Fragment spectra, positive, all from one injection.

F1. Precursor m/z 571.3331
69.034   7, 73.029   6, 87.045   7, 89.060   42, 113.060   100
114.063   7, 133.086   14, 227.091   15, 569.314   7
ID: Small ions: 113.060 C6H9O2+, 89.060 C4H9O2+, 87.045 C4H7O2+, 73.029 C3H5O2+, 69.034 C4H5O+. Commonly read as 89.060 (polyethylene glycol unit), though other structures fit. No formula scored well. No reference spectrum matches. Eluted at 4.9 min.

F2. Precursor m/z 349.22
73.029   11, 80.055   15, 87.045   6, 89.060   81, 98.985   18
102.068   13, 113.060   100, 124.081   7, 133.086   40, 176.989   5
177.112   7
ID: Small ions: 113.060 C6H9O2+, 89.060 C4H9O2+, 87.045 C4H7O2+, 73.029 C3H5O2+. Commonly read as 89.060 (polyethylene glycol unit), though other structures fit. No formula scored well. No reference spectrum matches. Eluted at 5.0 min.

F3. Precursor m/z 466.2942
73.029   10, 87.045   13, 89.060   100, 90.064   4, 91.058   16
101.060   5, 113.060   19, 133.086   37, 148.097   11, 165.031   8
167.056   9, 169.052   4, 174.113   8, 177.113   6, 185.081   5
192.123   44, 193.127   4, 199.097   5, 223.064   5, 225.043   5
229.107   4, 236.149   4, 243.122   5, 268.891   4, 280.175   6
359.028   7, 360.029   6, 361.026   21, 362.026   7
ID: Small ions: 113.060 C6H9O2+, 89.060 C4H9O2+, 87.045 C4H7O2+, 73.029 C3H5O2+. Commonly read as 89.060 (polyethylene glycol unit), though other structures fit. No formula scored well. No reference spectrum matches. Eluted at 4.8 min.

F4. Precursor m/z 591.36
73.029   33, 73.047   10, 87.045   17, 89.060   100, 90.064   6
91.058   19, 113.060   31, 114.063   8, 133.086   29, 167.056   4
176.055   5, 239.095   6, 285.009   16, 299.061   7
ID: Small ions: 113.060 C6H9O2+, 89.060 C4H9O2+, 87.045 C4H7O2+, 73.029 C3H5O2+. Commonly read as 89.060 (polyethylene glycol unit), though other structures fit. No formula scored well. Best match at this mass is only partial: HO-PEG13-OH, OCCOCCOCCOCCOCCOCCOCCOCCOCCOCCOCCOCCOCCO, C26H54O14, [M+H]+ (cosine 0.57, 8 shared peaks). Eluted at 4.9 min.

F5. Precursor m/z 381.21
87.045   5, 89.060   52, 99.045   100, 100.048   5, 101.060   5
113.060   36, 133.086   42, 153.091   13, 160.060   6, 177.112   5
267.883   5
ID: Small ions: 113.060 C6H9O2+, 99.045 C5H7O2+, 89.060 C4H9O2+, 87.045 C4H7O2+. Commonly read as 89.060 (polyethylene glycol unit), though other structures fit. No formula scored well. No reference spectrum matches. Eluted at 4.8 min.

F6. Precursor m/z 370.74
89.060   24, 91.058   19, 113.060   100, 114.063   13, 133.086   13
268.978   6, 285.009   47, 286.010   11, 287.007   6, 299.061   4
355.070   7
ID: Small ions: 113.060 C6H9O2+, 89.060 C4H9O2+. Commonly read as 89.060 (polyethylene glycol unit), though other structures fit. No formula scored well. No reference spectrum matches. Eluted at 5.0 min.

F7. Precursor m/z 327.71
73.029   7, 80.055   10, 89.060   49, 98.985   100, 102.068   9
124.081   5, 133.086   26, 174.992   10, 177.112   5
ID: Small ions: 89.060 C4H9O2+, 73.029 C3H5O2+. Commonly read as 89.060 (polyethylene glycol unit), though other structures fit. No formula scored well. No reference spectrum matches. Eluted at 4.9 min.

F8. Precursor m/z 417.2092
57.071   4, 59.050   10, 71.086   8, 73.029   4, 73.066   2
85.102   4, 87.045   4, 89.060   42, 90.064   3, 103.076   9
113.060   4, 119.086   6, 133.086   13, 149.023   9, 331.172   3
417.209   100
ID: Small ions: 119.086 C9H11+, 113.060 C6H9O2+, 103.076 C5H11O2+, 89.060 C4H9O2+, 87.045 C4H7O2+, 85.102 C6H13+, 73.029 C3H5O2+, 71.086 C5H11+, 59.050 C3H7O+, 57.071 C4H9+. Commonly read as 89.060 (polyethylene glycol unit), though other structures fit. No formula scored well. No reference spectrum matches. Eluted at 4.8 min.

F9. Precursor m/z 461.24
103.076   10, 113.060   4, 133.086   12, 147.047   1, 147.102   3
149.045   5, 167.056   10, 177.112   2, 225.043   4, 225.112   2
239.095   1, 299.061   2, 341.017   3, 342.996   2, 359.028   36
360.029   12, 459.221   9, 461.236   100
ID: Reads as siloxane background ion. Eluted at 5.0 min.

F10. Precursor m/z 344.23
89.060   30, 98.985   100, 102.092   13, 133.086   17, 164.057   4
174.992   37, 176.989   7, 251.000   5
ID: Small ions: 102.092 C5H12NO+, 89.060 C4H9O2+. Commonly read as 89.060 (polyethylene glycol unit), though other structures fit. No formula scored well. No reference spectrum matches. Eluted at 4.9 min.

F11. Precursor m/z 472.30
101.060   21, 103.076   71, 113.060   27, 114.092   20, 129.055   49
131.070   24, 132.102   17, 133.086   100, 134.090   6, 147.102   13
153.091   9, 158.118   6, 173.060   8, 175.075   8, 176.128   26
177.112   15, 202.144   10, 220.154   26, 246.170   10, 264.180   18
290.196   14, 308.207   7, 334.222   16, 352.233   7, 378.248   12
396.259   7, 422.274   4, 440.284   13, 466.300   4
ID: Small ions: 114.092 C6H12NO+, 113.060 C6H9O2+, 103.076 C5H11O2+, 101.060 C5H9O2+. No formula scored well. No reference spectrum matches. Eluted at 4.8 min.

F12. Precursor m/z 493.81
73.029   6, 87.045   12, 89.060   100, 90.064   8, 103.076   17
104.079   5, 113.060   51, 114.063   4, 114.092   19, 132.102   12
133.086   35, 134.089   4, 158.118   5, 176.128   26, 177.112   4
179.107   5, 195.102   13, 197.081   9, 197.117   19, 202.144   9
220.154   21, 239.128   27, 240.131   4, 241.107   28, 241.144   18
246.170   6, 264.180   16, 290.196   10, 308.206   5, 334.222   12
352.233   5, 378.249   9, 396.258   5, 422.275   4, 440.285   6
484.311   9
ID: Small ions: 114.092 C6H12NO+, 113.060 C6H9O2+, 103.076 C5H11O2+, 89.060 C4H9O2+, 87.045 C4H7O2+, 73.029 C3H5O2+. Commonly read as 89.060 (polyethylene glycol unit), though other structures fit. No formula scored well. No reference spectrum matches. Eluted at 4.9 min.

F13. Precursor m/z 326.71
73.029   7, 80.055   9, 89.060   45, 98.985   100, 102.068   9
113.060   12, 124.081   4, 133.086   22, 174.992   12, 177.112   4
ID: Small ions: 113.060 C6H9O2+, 89.060 C4H9O2+, 73.029 C3H5O2+. Commonly read as 89.060 (polyethylene glycol unit), though other structures fit. No formula scored well. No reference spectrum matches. Eluted at 4.9 min.

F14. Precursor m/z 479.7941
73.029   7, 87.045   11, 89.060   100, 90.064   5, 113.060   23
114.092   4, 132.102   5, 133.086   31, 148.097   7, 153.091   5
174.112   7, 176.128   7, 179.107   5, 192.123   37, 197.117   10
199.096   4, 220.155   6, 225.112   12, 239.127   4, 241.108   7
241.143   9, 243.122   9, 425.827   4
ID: Small ions: 148.097 C6H14NO3+, 113.060 C6H9O2+, 89.060 C4H9O2+, 87.045 C4H7O2+, 73.029 C3H5O2+. Commonly read as 89.060 (polyethylene glycol unit), though other structures fit. No formula scored well. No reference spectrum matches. Eluted at 4.9 min.

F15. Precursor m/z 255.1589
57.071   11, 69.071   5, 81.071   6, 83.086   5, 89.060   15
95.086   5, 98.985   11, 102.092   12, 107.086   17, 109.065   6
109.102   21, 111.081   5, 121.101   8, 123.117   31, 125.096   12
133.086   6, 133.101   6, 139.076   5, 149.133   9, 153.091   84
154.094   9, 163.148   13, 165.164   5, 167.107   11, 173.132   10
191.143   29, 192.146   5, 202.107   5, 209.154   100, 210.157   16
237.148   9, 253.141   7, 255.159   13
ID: Small ions: 149.133 C11H17+, 125.096 C8H13O+, 123.117 C9H15+, 121.101 C9H13+, 109.102 C8H13+, 109.065 C7H9O+, 107.086 C8H11+, 102.092 C5H12NO+, 89.060 C4H9O2+, 83.086 C6H11+, 81.071 C6H9+, 57.071 C4H9+. Commonly read as 89.060 (polyethylene glycol unit), though other structures fit. No formula scored well. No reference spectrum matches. Eluted at 4.8 min.

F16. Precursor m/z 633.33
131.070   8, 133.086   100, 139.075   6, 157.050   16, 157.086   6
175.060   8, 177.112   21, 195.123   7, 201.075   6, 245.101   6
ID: No formula scored well. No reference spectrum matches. Eluted at 5.0 min.

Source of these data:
Organism or sample type: Theonella swinhoei
MS platform: Q Exactive
Preparation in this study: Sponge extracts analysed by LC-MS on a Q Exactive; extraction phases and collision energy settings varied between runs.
Project: Theonella swinhoei (white chemotype)
Accession: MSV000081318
